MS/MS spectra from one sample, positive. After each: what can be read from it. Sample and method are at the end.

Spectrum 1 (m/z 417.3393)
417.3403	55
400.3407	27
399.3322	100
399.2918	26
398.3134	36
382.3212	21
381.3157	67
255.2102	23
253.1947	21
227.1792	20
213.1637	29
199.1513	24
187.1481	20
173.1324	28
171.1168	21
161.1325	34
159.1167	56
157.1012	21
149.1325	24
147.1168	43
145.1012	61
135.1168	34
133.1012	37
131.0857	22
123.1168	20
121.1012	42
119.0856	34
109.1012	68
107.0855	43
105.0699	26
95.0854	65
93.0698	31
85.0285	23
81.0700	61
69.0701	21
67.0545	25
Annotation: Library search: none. No formula scored well. Low-mass fragments fit 173.1324 C13H17+, 171.1168 C13H15+, 161.1325 C12H17+, 159.1167 C12H15+, 157.1012 C12H13+, 149.1325 C11H17+, 147.1168 C11H15+, 145.1012 C11H13+, 135.1168 C10H15+, 133.1012 C10H13+, 131.0857 C10H11+, 123.1168 C9H15+, 119.0856 C9H11+, 109.1012 C8H13+, 107.0855 C8H11+, 105.0699 C8H9+, 95.0854 C7H11+, 93.0698 C7H9+, 85.0285 C4H5O2+, 81.0700 C6H9+, 69.0701 C5H9+, 67.0545 C5H7+. Retention time: 266 s.

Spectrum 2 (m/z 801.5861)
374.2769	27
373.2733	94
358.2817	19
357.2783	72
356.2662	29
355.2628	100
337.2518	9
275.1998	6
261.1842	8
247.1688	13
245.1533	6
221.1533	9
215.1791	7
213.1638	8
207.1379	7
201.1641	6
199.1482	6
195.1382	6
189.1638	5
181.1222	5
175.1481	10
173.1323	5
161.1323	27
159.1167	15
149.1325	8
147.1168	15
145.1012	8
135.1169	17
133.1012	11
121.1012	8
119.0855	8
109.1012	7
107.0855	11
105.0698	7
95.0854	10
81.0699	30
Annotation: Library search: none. No formula scored well. Low-mass fragments fit 173.1323 C13H17+, 161.1323 C12H17+, 159.1167 C12H15+, 149.1325 C11H17+, 147.1168 C11H15+, 145.1012 C11H13+, 135.1169 C10H15+, 133.1012 C10H13+, 119.0855 C9H11+, 109.1012 C8H13+, 107.0855 C8H11+, 105.0698 C8H9+, 95.0854 C7H11+, 81.0699 C6H9+. Retention time: 271 s.

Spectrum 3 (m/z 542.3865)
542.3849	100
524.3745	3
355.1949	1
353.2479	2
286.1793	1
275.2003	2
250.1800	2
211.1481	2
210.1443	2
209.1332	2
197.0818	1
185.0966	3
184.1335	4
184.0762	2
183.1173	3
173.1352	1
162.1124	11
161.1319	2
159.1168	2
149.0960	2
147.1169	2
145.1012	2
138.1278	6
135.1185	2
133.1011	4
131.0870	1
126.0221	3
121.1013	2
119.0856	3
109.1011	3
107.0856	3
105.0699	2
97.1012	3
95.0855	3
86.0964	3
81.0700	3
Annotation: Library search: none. Formula candidates: C30H56NO5S+, score 0.55; C33H52NO5+, score 0.44. Top candidate: [M+H]+ of C30H55NO5S. Under C30H56NO5S+: main product ions: 524.3745 C30H54NO4S+, 355.1949 C19H31O4S+, 286.1793 C18H24NO2+, 275.2003 C18H27O2+, 250.1800 C15H24NO2+, 211.1481 C16H19+, 209.1332 C16H17+, 197.0818 C10H13O4+, 185.0966 C13H13O+, 184.1335 C10H18NO2+, 184.0762 C12H10NO+, 183.1173 C14H15+, 173.1352 C10H21S+, 162.1124 C7H16NO3+, 161.1319 C12H17+, 159.1168 C12H15+, 149.0960 C10H13O+, 147.1169 C11H15+, 145.1012 C11H13+, 138.1278 C9H16N+, 133.1011 C10H13+, 126.0221 C2H8NO3S+, 119.0856 C9H11+, 109.1011 C8H13+, 107.0856 C8H11+, 105.0699 C8H9+, 97.1012 C7H13+, 95.0855 C7H11+, 86.0964 C5H12N+, 81.0700 C6H9+. Mass differences fit H2O to 524.3745. Retention time: 274 s.

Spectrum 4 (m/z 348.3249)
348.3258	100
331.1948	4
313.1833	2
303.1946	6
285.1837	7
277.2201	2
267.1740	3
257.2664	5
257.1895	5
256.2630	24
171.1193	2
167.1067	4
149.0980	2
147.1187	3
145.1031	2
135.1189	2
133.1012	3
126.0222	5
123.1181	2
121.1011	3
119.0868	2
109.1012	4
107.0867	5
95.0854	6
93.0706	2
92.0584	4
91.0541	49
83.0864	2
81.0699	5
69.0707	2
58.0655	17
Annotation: Likely formula C23H42NO ([M]+, ion C23H42NO+). Likely class: Benzene and substituted derivatives. (p = 0.87). Retention time: 267 s.
Ranked candidates for C23H42NO [M]+: C[N+](C)(CCCCCCCCCCCCCCO)Cc1ccccc1 (in silico): 0.17; other: 0.83
Assigned peaks: 348.3258: precursor; 256.2630: C16H34NO+ (C7H8 lost); 133.1012: C10H13+; 119.0868: C9H11+; 109.1012: C8H13+; 107.0867: C8H11+; 95.0854: C7H11+; 93.0706: C7H9+; 91.0541: C7H7+; 83.0864: C6H11+; 81.0699: C6H9+; 69.0707: C5H9+; 58.0655: C3H8N+

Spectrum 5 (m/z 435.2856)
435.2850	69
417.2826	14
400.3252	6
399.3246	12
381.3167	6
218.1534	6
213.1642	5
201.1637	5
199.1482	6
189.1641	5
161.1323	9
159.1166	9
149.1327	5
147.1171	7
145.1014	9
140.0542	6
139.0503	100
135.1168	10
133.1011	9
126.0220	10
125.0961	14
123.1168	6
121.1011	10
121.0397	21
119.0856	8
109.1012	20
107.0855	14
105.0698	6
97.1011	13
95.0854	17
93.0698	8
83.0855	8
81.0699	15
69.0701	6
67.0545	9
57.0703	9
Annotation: Likely formula C24H38N2O5 ([M+H]+, ion C24H39N2O5+). A better scan would help confirm this. (p = 0.83). Retention time: 267 s.
Assigned peaks: 435.2850: precursor; 218.1534: C14H20NO+; 213.1642: C16H21+; 201.1637: C15H21+; 199.1482: C15H19+; 189.1641: C14H21+; 161.1323: C12H17+; 159.1166: C12H15+; 149.1327: C11H17+; 147.1171: C11H15+; 145.1014: C11H13+; 139.0503: C6H7N2O2+; 135.1168: C10H15+; 133.1011: C10H13+; 125.0961: C8H13O+; 123.1168: C9H15+; 121.0397: C6H5N2O+; 119.0856: C9H11+; 109.1012: C8H13+; 107.0855: C8H11+; 105.0698: C8H9+; 97.1011: C7H13+; 95.0854: C7H11+; 93.0698: C7H9+; 83.0855: C6H11+; 81.0699: C6H9+; 69.0701: C5H9+; 67.0545: C5H7+; 57.0703: C4H9+

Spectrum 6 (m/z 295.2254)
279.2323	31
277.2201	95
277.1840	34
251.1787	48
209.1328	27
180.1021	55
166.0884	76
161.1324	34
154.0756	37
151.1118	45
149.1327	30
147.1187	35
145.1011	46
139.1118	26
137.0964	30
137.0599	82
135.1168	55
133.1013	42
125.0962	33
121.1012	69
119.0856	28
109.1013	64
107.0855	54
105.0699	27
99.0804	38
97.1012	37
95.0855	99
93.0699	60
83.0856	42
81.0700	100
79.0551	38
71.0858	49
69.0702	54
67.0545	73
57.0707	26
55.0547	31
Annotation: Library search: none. No formula scored well. Low-mass fragments fit 161.1324 C12H17+, 149.1327 C11H17+, 135.1168 C10H15+, 133.1013 C10H13+, 119.0856 C9H11+, 109.1013 C8H13+, 107.0855 C8H11+, 105.0699 C8H9+, 97.1012 C7H13+, 95.0855 C7H11+, 93.0699 C7H9+, 83.0856 C6H11+, 81.0700 C6H9+, 79.0551 C6H7+, 71.0858 C5H11+, 69.0702 C5H9+, 67.0545 C5H7+, 57.0707 C4H9+, 55.0547 C4H7+. Retention time: 271 s.

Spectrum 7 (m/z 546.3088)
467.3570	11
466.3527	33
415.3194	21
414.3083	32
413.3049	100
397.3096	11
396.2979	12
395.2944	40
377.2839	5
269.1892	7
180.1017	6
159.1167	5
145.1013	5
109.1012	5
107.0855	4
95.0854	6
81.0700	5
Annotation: Best ion formula, uncertain: C27H48NO8S+. A better scan would help confirm this. Retention time: 266 s.

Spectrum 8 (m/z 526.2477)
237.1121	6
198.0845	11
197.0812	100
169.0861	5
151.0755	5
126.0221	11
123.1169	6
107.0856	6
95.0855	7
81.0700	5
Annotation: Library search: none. No formula scored well. Low-mass fragments fit 123.1169 C9H15+, 107.0856 C8H11+, 95.0855 C7H11+, 81.0700 C6H9+. Retention time: 276 s.

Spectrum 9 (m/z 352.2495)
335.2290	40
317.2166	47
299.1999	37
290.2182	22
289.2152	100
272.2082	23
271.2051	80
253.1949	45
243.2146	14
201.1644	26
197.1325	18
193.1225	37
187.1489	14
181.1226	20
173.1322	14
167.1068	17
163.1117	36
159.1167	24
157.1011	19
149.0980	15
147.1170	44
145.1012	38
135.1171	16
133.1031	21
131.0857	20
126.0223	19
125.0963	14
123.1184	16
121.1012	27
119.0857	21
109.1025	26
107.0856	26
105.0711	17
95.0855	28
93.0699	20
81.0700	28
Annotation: Best ion formula, uncertain: C20H34NO4+. (p = 0.72). Retention time: 275 s.
Assigned peaks: 299.1999: C20H27O2+ (2 H2O + NH3 lost); 289.2152: C19H29O2+ (CH5NO2 lost); 271.2051: C19H27O+ (CH7NO3 lost); 253.1949: C19H25+ (CH9NO4 lost); 201.1644: C15H21+ (C5H13NO4 lost); 193.1225: C12H17O2+ (C8H17NO2 lost); 187.1489: C14H19+ (C6H15NO4 lost); 181.1226: C11H17O2+ (C9H17NO2 lost); 173.1322: C13H17+ (C7H17NO4 lost); 167.1068: C10H15O2+ (C10H19NO2 lost); 163.1117: C11H15O+ (C9H19NO3 lost); 159.1167: C12H15+ (C8H19NO4 lost); 157.1011: C12H13+ (C8H21NO4 lost); 147.1170: C11H15+; 145.1012: C11H13+; 135.1171: C10H15+; 131.0857: C10H11+; 125.0963: C8H13O+; 119.0857: C9H11+; 107.0856: C8H11+; 95.0855: C7H11+; 93.0699: C7H9+; 81.0700: C6H9+

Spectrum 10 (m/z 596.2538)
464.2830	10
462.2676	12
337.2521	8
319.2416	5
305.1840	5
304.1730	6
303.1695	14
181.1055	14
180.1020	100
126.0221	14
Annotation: Best ion formula, uncertain: C26H46NO10S2+. (p = 0.53). Retention time: 276 s.
Assigned peaks: 464.2830: C22H42NO9+ (C4H4OS2 lost); 337.2521: C24H33O+; 319.2416: C24H31+; 180.1020: C10H14NO2+; 126.0221: C2H8NO3S+

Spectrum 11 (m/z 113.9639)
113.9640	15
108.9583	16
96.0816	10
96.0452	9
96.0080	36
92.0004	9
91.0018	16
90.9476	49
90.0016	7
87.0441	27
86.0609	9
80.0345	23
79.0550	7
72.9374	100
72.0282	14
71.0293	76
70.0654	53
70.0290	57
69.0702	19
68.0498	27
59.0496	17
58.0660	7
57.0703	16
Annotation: Probably not a sample metabolite as such: iron adduct ion, FeC2H4NO+. (p = 0.97). Retention time: 268 s.

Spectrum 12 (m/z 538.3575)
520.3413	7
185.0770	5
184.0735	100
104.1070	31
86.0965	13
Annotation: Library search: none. No formula scored well. Low-mass fragments fit 104.1070 C5H14NO+, 86.0965 C5H12N+. Commonly read as 104.1070 (choline), though other structures fit. Retention time: 272 s.

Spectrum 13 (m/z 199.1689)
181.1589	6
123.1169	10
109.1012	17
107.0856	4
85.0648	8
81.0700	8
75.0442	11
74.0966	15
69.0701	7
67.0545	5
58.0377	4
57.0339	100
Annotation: Likely formula C12H22O2 ([M+H]+, ion C12H23O2+). (p = 0.81). Retention time: 265 s.
Assigned peaks: 181.1589: C12H21O+ (H2O lost); 123.1169: C9H15+ (C3H8O2 lost); 109.1012: C8H13+ (C4H10O2 lost); 107.0856: C8H11+ (C4H12O2 lost); 85.0648: C5H9O+ (C7H14O lost); 81.0700: C6H9+ (C6H14O2 lost); 75.0442: C3H7O2+ (C9H16 lost); 69.0701: C5H9+ (C7H14O2 lost); 67.0545: C5H7+ (C7H16O2 lost); 57.0339: C3H5O+ (C9H18O lost)

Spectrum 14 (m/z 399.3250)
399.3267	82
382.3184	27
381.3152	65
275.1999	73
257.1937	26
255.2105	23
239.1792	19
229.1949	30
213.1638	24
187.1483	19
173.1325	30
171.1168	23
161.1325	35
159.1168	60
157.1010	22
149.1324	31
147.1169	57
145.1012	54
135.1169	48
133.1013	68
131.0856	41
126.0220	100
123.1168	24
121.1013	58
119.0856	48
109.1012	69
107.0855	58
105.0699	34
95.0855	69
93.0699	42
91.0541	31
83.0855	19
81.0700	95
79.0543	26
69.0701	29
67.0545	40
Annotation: Best ion formula, uncertain: C27H43O2+. A better scan would help confirm this. (p = 0.82). Retention time: 267 s.
Ranked candidates for C27H44O3 [M+H-H2O]+: C=C1CCC(O)CC1=CC=C1CCCC2(C)C1CCC2C(C)CCCC(C)C(O)O: 0.05; Calcitriol, C=C1C(=CC=C2CCCC3(C)C2CCC3C(C)CCCC(C)(C)O)CC(O)CC1O: 0.05; Secalciferol, C=C1CCC(O)CC1=CC=C1CCCC2(C)C1CCC2C(C)CCC(O)C(C)(C)O: 0.04; C=C1CCC(O)(OO)CC1=CC=C1CCCC2(C)C1CCC2C(C)CCCC(C)C: 0.03; CC(C)CCCC(C)C1CCC2C3CC(OO)C4=CC(=O)CCC4(C)C3CCC12C: 0.03; other: 0.80
Assigned peaks: 399.3267: precursor; 381.3152: C27H41O+ (H2O lost); 275.1999: C18H27O2+ (C9H16 lost); 255.2105: C19H27+ (C8H16O2 lost); 239.1792: C18H23+ (C9H20O2 lost); 229.1949: C17H25+ (C10H18O2 lost); 213.1638: C16H21+ (C11H22O2 lost); 187.1483: C14H19+; 173.1325: C13H17+; 171.1168: C13H15+; 161.1325: C12H17+; 159.1168: C12H15+; 157.1010: C12H13+; 149.1324: C11H17+; 147.1169: C11H15+; 145.1012: C11H13+; 135.1169: C10H15+; 133.1013: C10H13+; 131.0856: C10H11+; 123.1168: C9H15+; 119.0856: C9H11+; 109.1012: C8H13+; 107.0855: C8H11+; 105.0699: C8H9+; 95.0855: C7H11+; 93.0699: C7H9+; 91.0541: C7H7+; 83.0855: C6H11+; 81.0700: C6H9+; 79.0543: C6H7+; 69.0701: C5H9+; 67.0545: C5H7+

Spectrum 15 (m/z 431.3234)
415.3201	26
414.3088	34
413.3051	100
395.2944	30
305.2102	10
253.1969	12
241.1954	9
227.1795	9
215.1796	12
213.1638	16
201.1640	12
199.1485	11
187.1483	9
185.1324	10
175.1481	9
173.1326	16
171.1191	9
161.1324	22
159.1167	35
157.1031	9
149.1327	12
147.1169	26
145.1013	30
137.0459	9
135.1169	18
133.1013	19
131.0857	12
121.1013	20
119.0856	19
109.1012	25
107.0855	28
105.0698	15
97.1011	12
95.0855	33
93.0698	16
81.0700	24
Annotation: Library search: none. No formula scored well. Low-mass fragments fit 173.1326 C13H17+, 161.1324 C12H17+, 159.1167 C12H15+, 149.1327 C11H17+, 147.1169 C11H15+, 145.1013 C11H13+, 135.1169 C10H15+, 133.1013 C10H13+, 131.0857 C10H11+, 119.0856 C9H11+, 109.1012 C8H13+, 107.0855 C8H11+, 105.0698 C8H9+, 97.1011 C7H13+, 95.0855 C7H11+, 93.0698 C7H9+, 81.0700 C6H9+. Retention time: 265 s.

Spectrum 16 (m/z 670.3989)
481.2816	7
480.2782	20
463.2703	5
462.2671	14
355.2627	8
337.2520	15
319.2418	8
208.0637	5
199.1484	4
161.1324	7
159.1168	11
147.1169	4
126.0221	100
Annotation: Best ion formula, uncertain: C35H60NO9S+. (p = 0.72). Retention time: 271 s.
Assigned peaks: 480.2782: C26H42NO5S+ (C9H18O4 lost); 355.2627: C24H35O2+; 337.2520: C24H33O+; 319.2418: C24H31+; 208.0637: C7H14NO4S+; 199.1484: C15H19+; 161.1324: C12H17+; 159.1168: C12H15+; 147.1169: C11H15+; 126.0221: C2H8NO3S+

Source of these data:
Source: Mus musculus
Instrument: Q-Exactive
Preparation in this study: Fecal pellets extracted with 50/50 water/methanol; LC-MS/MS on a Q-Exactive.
Time: collection 5
Medium: high-fat diet
Cage: 11
Material: feces
Treatment: room air control
Genotype: LDLR knockout
Latitude and longitude as deposited: 32.84 N, 117.26 W
Setting: On counter
Extract: 50/50 water/methanol
Dose: 4 weeks
Project: Mouse Fecal Metabolites
Keywords: Mouse, Fecal, Feces
